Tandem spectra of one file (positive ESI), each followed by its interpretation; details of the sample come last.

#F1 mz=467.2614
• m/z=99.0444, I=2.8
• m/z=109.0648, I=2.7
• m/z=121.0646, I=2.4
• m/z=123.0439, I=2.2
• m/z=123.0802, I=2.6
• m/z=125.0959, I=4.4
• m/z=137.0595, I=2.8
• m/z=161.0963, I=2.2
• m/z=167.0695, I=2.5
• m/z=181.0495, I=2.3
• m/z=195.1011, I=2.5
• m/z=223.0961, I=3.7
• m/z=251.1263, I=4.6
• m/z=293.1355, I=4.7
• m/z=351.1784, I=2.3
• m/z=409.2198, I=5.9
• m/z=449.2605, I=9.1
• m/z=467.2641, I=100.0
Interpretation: Tentative composition C23H40NaO8+. A better scan would help confirm this. RT 193 s.

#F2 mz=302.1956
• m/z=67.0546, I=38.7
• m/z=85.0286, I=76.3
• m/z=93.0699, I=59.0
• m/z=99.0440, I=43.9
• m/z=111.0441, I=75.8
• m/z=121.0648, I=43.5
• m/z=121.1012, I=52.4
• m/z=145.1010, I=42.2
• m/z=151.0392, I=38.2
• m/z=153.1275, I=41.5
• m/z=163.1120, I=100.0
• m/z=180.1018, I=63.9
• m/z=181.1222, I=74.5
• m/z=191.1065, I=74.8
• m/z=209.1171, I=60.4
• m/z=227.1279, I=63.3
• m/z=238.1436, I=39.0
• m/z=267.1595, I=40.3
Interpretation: Precursor loses H2O + NH3 to 267.1595. Tentative composition C15H28NO5+. RT 196 s.

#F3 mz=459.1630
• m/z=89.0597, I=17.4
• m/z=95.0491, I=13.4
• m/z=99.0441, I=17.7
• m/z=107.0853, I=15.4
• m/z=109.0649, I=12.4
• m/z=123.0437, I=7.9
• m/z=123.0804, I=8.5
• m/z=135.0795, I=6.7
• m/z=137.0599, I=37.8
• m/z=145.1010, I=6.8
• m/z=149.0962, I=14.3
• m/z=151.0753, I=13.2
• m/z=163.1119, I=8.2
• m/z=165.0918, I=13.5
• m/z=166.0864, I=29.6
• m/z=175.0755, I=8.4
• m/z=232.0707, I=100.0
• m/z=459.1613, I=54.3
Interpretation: Likely formula C22H28O9 ([M+Na]+, ion C22H28NaO9+). A better scan would help confirm this. RT 196 s.
Structure candidates for C22H28O9 [M+Na]+, most likely first: COc1cc(C(O)C(CO)Oc2c(OC)cc(C=CCO)cc2OC)cc(OC)c1O 43%; not listed 57%

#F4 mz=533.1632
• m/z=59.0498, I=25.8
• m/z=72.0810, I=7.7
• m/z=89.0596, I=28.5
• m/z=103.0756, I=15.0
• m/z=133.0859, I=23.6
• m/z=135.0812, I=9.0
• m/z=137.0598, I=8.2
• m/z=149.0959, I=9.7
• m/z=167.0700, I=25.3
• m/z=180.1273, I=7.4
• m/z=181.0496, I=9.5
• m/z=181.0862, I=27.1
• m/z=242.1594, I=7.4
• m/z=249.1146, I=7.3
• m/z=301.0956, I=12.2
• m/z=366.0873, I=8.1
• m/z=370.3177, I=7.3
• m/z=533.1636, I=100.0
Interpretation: Tentative composition C24H30NaO12+. A better scan would help confirm this. RT 187 s.

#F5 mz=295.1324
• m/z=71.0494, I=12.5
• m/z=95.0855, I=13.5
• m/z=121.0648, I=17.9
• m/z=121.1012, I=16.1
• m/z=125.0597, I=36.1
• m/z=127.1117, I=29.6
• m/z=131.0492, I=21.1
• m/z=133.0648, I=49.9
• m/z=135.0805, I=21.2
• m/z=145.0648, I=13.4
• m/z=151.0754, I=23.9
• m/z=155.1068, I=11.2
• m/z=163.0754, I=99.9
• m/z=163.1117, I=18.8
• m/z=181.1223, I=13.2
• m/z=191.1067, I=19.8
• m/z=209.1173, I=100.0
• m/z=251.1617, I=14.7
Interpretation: Tentative composition C19H19O3+. RT 187 s.

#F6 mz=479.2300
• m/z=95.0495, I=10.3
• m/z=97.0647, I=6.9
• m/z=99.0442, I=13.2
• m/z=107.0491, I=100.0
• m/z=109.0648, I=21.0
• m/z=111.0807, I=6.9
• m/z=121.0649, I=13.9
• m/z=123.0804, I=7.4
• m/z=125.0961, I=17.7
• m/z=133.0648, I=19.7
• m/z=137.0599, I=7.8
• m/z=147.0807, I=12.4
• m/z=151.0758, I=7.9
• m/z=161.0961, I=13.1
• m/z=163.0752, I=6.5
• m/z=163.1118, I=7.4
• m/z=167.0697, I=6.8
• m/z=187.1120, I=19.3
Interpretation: [M+H]+ of C25H34O9; a weak lead is OCC1OC(OC(CCc2ccc(O)cc2)CC(O)CCc2ccc(O)cc2)C(O)C(O)C1O or something close to it. RT 199 s.
Structure candidates for C25H34O9 [M+H]+, most likely first: OCC1OC(OC(CCc2ccc(O)cc2)CC(O)CCc2ccc(O)cc2)C(O)C(O)C1O 17%; not listed 83%

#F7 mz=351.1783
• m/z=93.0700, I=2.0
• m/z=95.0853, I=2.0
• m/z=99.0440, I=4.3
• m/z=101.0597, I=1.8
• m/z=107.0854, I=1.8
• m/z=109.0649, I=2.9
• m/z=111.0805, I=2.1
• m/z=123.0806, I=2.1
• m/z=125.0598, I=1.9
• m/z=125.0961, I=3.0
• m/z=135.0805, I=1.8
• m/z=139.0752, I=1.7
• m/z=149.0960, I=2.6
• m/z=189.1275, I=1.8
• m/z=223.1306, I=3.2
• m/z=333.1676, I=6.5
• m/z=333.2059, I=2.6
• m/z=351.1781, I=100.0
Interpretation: Precursor loses H2O to 333.1676. Peaks explained: 333.1676 C17H26NaO5+, 223.1306 C11H20NaO3+, 109.0649 C7H9O+, 99.0440 C5H7O2+. Likely formula C17H28O6 ([M+Na]+, ion C17H28NaO6+). RT 201 s.

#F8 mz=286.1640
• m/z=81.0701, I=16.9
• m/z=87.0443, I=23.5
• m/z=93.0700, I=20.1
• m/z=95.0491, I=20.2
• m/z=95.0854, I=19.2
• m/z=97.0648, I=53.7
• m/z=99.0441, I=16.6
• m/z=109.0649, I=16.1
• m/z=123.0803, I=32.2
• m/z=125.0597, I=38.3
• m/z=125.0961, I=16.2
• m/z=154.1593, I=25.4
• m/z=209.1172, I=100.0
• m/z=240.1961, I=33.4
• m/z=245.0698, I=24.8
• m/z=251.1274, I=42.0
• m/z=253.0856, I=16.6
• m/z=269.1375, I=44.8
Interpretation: Precursor loses NH3 to 269.1375, H2O + NH3 to 251.1274. Fragments: 269.1375 C14H21O5+, 209.1172 C12H17O3+, 97.0648 C6H9O+. Tentative composition C14H24NO5+. RT 194 s.

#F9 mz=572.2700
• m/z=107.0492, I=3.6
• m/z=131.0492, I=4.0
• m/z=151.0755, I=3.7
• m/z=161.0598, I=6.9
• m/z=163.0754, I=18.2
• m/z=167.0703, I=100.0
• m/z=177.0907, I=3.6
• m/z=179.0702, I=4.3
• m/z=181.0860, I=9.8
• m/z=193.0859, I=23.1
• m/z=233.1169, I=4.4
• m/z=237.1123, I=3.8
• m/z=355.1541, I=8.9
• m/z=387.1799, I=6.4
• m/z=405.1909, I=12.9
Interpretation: Fragment formulas: 405.1909 C22H29O7+, 193.0859 C11H13O3+, 181.0860 C10H13O3+, 167.0703 C9H11O3+, 163.0754 C10H11O2+, 161.0598 C10H9O2+. [M+NH4]+ of C27H38O12; a weak lead is Ssioriside, COc1cc(CC(CO)C(COC2OCC(O)C(O)C2O)Cc2cc(OC)c(O)c(OC)c2)cc(OC)c1O or something close to it. Likely class: Lignan glycosides. RT 189 s.
Structure candidates for C27H38O12 [M+NH4]+, most likely first: Ssioriside, COc1cc(CC(CO)C(COC2OCC(O)C(O)C2O)Cc2cc(OC)c(O)c(OC)c2)cc(OC)c1O 69%; not listed 31%

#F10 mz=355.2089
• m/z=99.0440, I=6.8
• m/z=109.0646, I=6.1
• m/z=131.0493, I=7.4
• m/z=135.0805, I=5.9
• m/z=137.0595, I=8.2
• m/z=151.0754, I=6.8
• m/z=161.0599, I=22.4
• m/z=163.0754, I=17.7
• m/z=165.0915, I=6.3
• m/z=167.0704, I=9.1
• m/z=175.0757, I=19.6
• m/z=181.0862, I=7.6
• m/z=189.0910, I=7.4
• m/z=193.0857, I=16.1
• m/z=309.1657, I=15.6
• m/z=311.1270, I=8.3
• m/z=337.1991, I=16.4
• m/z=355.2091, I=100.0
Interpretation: Likely calcium adduct ion: CaC17H35N2OS+. RT 190 s.

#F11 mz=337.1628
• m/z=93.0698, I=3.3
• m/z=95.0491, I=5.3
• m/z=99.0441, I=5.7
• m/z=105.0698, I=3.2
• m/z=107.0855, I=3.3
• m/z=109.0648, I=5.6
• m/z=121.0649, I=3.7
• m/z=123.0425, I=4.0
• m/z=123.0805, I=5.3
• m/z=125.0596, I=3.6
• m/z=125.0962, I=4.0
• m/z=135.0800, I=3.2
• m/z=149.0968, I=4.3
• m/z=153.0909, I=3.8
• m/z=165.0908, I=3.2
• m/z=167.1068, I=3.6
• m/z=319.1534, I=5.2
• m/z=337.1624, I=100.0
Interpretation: Precursor loses H2O to 319.1534. Tentative composition C16H26NaO6+. A better scan would help confirm this. RT 185 s.

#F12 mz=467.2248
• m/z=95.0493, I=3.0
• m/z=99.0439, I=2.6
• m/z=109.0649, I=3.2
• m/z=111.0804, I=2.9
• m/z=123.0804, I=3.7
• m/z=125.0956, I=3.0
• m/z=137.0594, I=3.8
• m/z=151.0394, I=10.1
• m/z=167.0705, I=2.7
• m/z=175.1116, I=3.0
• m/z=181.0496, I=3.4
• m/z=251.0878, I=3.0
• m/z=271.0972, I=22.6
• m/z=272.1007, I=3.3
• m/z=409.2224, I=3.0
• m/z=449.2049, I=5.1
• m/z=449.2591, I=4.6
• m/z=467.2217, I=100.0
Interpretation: Fragments with one fitting formula: 111.0804 C7H11O+, 109.0649 C7H9O+, 99.0439 C5H7O2+, 95.0493 C6H7O+. RT 184 s.

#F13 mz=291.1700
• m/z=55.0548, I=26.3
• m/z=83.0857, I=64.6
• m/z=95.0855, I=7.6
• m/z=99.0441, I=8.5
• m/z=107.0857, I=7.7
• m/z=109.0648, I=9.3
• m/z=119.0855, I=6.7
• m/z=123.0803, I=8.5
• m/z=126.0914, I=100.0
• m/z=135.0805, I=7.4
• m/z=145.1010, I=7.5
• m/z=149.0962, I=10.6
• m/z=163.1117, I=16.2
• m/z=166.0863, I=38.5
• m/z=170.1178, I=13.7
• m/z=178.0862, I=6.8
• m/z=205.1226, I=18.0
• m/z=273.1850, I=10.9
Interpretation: Formula candidates: C16H23N2O3+, score 0.71. The first would be C16H22N2O3 as [M+H]+. If C16H23N2O3+: fragments: 166.0863 C9H12NO2+, 126.0914 C7H12NO+, 83.0857 C6H11+. RT 197 s.

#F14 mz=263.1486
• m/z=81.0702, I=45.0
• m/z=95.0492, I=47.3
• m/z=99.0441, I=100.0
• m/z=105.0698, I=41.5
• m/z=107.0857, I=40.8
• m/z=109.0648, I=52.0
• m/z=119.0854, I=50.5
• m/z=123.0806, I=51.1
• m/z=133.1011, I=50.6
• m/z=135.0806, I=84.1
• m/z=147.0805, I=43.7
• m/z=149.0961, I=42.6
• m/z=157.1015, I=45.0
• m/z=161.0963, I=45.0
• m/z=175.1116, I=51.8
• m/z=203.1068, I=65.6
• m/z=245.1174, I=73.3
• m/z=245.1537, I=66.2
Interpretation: Tentative composition C12H23O6+. This spectrum alone may not be enough to confirm it. RT 188 s.

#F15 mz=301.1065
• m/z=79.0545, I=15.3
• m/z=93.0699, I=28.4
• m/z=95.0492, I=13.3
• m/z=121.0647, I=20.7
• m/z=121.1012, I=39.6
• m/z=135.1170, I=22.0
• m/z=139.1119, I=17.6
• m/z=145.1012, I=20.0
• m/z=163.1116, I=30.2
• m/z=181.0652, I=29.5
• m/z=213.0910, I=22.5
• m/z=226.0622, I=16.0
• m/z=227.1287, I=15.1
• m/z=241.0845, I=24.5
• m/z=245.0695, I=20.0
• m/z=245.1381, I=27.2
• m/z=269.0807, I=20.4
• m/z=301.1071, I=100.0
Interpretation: Precursor loses CH4O to 269.0807, C2H4O2 to 241.0845. Tentative composition C17H17O5+. RT 185 s.

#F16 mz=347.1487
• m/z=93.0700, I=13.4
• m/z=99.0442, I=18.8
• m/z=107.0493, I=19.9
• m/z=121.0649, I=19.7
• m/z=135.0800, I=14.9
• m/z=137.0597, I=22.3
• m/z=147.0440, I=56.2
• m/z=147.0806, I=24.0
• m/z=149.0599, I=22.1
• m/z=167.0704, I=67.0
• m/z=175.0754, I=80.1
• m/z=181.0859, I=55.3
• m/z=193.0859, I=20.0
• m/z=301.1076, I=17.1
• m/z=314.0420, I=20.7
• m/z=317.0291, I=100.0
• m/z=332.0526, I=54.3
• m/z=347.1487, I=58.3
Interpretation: Precursor loses C2H6O to 301.1076. Likely formula C19H22O6 ([M+H]+, ion C19H23O6+). RT 185 s.

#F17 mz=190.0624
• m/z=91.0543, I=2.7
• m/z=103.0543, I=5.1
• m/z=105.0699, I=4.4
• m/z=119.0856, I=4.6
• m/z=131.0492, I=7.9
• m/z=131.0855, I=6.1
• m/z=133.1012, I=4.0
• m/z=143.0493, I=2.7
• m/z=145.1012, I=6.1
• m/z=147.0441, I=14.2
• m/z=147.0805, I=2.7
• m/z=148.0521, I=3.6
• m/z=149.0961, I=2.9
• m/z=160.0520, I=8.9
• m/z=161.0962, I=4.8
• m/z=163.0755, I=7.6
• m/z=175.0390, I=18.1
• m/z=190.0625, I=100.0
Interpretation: Likely calcium adduct ion: CaC5H14N2O3+. RT 192 s.

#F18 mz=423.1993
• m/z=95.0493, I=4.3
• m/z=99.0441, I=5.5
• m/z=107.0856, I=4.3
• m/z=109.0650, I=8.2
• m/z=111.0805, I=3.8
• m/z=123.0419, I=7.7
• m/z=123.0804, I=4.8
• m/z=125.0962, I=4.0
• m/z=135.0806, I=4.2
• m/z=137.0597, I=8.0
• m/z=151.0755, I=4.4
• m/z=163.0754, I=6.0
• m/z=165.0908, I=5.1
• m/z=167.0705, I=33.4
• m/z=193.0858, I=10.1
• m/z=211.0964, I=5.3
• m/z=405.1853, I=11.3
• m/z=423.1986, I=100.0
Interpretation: Fragments with one fitting formula: 111.0805 C7H11O+, 109.0650 C7H9O+, 107.0856 C8H11+, 99.0441 C5H7O2+, 95.0493 C6H7O+. RT 193 s.

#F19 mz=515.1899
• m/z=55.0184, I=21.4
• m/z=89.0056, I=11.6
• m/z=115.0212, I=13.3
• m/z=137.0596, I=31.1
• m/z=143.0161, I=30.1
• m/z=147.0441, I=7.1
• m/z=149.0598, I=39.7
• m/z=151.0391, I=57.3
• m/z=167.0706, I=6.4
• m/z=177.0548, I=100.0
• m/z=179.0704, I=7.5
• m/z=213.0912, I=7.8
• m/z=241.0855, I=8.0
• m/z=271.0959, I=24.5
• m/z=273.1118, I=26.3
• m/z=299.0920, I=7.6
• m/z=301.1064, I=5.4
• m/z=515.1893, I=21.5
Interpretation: Fragment formulas: 177.0548 C10H9O3+, 151.0391 C8H7O3+, 149.0598 C9H9O2+. Likely formula C27H30O10 ([M+H]+, ion C27H31O10+). RT 185 s.
Structure candidates for C27H30O10 [M+H]+, most likely first: COc1cc(C(CO)C(=O)c2ccc(OC(CO)C(O)c3ccc(O)c(OC)c3)c(OC)c2)ccc1O 34%; not listed 66%

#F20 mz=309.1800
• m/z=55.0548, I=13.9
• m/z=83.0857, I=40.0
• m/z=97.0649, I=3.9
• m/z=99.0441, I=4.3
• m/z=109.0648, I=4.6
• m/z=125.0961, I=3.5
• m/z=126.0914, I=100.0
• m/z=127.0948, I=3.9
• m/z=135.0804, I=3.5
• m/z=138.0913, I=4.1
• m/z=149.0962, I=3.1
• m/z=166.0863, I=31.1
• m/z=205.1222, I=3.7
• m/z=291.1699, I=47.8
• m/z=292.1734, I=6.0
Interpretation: Precursor loses H2O to 291.1699. Tentative composition C16H25N2O4+. This spectrum alone may not be enough to confirm it. RT 187 s.

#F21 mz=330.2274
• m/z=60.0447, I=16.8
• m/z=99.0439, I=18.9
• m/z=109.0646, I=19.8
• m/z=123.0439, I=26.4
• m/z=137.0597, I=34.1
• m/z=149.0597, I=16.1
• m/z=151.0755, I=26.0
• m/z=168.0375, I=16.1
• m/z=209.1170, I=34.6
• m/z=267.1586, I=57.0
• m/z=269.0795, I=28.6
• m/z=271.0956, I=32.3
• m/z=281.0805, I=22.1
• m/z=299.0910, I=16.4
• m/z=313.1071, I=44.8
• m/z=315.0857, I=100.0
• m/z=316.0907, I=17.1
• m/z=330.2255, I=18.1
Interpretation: Tentative composition C17H32NO5+. A better scan would help confirm this. RT 190 s.

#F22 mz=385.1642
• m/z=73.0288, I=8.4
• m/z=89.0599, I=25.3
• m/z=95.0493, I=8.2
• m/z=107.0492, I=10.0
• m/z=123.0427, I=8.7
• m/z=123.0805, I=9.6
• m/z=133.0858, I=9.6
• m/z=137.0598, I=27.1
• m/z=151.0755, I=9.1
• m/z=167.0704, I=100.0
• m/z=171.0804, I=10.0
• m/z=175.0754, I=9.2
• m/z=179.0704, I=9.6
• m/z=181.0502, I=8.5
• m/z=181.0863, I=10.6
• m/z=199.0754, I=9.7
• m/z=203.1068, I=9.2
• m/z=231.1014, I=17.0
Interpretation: Fragments: 231.1014 C14H15O3+, 181.0863 C10H13O3+, 171.0804 C12H11O+, 167.0704 C9H11O3+, 137.0598 C8H9O2+, 107.0492 C7H7O+. Tentative composition C22H25O6+. RT 196 s.
Structure candidates for C22H24O6 [M+H]+, most likely first: Glicoisoflavanone, COc1cc(O)c(C2COc3cc(O)ccc3C2=O)c(OC)c1CC=C(C)C 10%; COc1cc(C2COc3cc(O)c(CC=C(C)C)cc3C2=O)c(OC)cc1O 7%; not listed 83%

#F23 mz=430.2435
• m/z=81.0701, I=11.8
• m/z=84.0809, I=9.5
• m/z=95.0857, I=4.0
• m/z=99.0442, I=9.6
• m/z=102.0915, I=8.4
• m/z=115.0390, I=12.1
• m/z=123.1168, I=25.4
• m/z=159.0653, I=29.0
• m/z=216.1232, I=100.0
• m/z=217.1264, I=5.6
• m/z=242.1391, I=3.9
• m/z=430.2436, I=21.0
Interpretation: Likely COC(=O)CCC(=O)OCCN1C(C)(C)CC(OC(=O)CCC(=O)OC)CC1(C)C (C21H35NO8, [M+H]+). Likely class: Carboxylic acids and derivatives. RT 186 s.
Structure candidates for C21H35NO8 [M+H]+, most likely first: COC(=O)CCC(=O)OCCN1C(C)(C)CC(OC(=O)CCC(=O)OC)CC1(C)C 78%; not listed 22%

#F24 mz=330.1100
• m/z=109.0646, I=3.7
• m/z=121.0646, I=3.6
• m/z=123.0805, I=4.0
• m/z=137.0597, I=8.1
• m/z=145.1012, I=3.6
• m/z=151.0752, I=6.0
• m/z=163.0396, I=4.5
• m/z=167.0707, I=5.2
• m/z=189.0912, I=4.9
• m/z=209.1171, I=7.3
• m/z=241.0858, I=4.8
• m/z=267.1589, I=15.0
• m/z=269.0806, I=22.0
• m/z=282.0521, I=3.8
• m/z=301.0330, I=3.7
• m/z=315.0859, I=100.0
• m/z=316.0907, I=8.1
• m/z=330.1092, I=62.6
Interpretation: Likely metal adduct ion. RT 193 s.

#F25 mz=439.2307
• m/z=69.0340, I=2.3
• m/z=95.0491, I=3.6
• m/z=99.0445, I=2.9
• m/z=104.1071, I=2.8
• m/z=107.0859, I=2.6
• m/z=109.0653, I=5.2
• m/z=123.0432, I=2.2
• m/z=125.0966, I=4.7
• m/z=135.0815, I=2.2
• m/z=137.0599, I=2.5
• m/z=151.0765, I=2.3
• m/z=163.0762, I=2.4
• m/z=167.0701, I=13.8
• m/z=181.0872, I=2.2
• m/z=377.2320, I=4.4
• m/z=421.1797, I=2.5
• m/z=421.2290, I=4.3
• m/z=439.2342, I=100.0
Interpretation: Fragments with one fitting formula: 109.0653 C7H9O+, 107.0859 C8H11+, 104.1071 C5H14NO+, 99.0445 C5H7O2+, 95.0491 C6H7O+. RT 188 s.

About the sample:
Species: Homo sapiens
Mass spectrometer: Q Exactive
Preparation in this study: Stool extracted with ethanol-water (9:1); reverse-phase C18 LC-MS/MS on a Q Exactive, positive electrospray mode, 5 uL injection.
Run details: extract: ethanol-water (9:1); time: visit 1; treatment: sleep restriction/sleep loss; method: C18 reverse phase, positive mode, Q Exactive; material: stool
Study: ONR Primary - Stool
Accession: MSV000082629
